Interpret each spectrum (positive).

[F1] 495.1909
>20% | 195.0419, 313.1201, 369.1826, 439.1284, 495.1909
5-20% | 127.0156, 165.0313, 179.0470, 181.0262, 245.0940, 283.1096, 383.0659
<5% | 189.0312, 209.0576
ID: Neutral losses: C4H8 to 439.1284. Ranked ion formulas (unconfirmed): C21H37O9P2+ (score 0.82, explains 96%). Top candidate: [M+H]+ of C21H36O9P2. Under C21H37O9P2+: fragment formulas: 439.1284 C17H29O9P2+, 195.0419 C6H12O5P+. It comes off at 3.7 min.

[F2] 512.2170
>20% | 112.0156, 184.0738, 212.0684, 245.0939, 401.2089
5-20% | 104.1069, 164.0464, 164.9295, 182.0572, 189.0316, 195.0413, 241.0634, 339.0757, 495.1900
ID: Ranked ion formulas (unconfirmed): C21H40NO9P2+ (score 0.83, explains 84%). Under C21H40NO9P2+: fragment formulas: 401.2089 C20H34O6P+, 245.0939 C11H18O4P+, 212.0684 C6H15NO5P+, 184.0738 C5H15NO4P+. It comes off at 4.2 min.

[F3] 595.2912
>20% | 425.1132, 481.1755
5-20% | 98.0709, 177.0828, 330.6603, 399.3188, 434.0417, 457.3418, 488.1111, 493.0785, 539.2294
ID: Neutral losses: C4H8 to 539.2294. Fragments with one fitting formula: 98.0709 C4H8N3+. It comes off at 5.3 min.

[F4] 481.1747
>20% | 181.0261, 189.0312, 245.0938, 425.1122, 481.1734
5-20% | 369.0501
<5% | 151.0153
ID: Neutral losses: C4H8 to 425.1122. Ranked ion formulas (unconfirmed): C25H31NaO6P+ (score 0.19, explains 100%). It comes off at 5.4 min.

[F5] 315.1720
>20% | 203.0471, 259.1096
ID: Neutral losses: C4H8 to 259.1096. Ion C16H28O4P+, likely [M+H]+ of C16H27O4P; structure open. It comes off at 6.1 min.

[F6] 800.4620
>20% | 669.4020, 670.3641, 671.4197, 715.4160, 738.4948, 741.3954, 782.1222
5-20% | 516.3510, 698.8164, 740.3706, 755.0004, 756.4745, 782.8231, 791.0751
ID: Neutral losses: CO2 to 756.4745, C5H7NO3 to 671.4197. It comes off at 8.2 min.

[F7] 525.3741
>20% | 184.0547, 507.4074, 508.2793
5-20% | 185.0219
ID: Best ion formula, uncertain: C26H55NO7P+. What was isolated is the M+1 isotope of that ion. It comes off at 9.1 min.

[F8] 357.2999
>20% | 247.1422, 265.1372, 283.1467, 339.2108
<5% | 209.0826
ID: The ion is C21H41O4+. A better scan would help confirm this. Some main peaks are unassigned, so the spectrum may be mixed. It comes off at 9.9 min.

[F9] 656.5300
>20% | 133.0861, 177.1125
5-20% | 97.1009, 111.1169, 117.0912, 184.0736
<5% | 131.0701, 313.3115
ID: Main product ions: 117.0912 C6H13O2+, 111.1169 C8H15+, 97.1009 C7H13+. [M+NH4]+ of C34H70O10; a weak lead is CCCCCCCCCCCCCCCCOCCOCCOCCOCCOCCOCCOCCOCCOCCO or something close to it. It comes off at 10.2 min.
Structure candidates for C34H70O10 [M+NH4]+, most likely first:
CCCCCCCCCCCCCCCCOCCOCCOCCOCCOCCOCCOCCOCCOCCO, p=0.62
none of these, p=0.38

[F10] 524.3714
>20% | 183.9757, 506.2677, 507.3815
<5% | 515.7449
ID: Best ion formula, uncertain: C26H55NO7P+. Some main peaks are unassigned, so the spectrum may be mixed. It comes off at 10.6 min.

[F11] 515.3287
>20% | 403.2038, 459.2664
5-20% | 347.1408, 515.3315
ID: Neutral losses: C4H8 to 459.2664. Assigned ions: 459.2664 C27H40O4P+, 403.2038 C23H32O4P+, 347.1408 C19H24O4P+. Ion C31H48O4P+, likely [M+H]+ of C31H47O4P; structure open. It comes off at 11.0 min.

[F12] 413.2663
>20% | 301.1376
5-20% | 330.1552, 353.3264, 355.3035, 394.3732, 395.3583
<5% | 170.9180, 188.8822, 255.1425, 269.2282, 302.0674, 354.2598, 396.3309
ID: Best ion formula, uncertain: C24H38NaO4+. A better scan would help confirm this. Some main peaks are unassigned, so the spectrum may be mixed. It comes off at 11.3 min.

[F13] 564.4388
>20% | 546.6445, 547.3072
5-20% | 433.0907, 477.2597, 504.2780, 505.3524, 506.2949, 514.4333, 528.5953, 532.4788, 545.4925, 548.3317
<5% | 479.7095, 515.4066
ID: The ion is C30H63NO6P+. A better scan would help confirm this. Some main peaks are unassigned, so the spectrum may be mixed. It comes off at 12.4 min.

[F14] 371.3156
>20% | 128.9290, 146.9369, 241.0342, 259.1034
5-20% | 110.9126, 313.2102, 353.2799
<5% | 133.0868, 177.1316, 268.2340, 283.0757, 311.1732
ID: The ion is C22H43O4+. A better scan would help confirm this. Some main peaks are unassigned, so the spectrum may be mixed. It comes off at 12.8 min.

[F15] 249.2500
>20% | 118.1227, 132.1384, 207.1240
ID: Unassigned. It comes off at 12.8 min.

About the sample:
Mass spectrometer: LTQ Velos ETD
Run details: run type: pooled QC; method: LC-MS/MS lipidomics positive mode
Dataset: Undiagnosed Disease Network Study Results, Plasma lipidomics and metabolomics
